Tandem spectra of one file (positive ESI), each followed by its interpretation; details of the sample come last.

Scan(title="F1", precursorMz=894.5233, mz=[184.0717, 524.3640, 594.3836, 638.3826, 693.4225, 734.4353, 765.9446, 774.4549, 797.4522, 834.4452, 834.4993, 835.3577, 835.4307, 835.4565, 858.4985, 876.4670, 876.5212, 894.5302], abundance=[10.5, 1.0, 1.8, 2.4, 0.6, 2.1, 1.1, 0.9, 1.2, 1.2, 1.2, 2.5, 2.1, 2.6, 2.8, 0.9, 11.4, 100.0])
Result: Losses from the precursor: H2O to 876.5212, C3H9N to 835.4565. No confident formula. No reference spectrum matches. Eluted at 133 s.

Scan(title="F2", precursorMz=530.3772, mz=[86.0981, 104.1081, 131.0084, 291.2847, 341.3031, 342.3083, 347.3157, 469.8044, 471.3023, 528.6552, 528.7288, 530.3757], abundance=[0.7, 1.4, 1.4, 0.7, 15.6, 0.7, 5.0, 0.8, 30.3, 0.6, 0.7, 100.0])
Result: Tentative formulas, best first: C27H52N3O7+ (67% of fragment height). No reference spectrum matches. Eluted at 135 s.

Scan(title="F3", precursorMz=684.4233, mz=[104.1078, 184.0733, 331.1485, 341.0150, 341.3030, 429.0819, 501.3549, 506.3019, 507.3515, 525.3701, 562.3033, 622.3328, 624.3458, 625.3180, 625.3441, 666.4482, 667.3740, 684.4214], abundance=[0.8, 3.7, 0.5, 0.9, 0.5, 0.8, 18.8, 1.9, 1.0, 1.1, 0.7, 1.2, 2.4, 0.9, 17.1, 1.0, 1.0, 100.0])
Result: Tentative formulas, best first: C36H63NO9P+ (76% of fragment height). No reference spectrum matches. Eluted at 139 s.

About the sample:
Sample origin: Homo sapiens
Sample metadata: material: plasma; clinical group: metabolic syndrome; time: visit 1
Title: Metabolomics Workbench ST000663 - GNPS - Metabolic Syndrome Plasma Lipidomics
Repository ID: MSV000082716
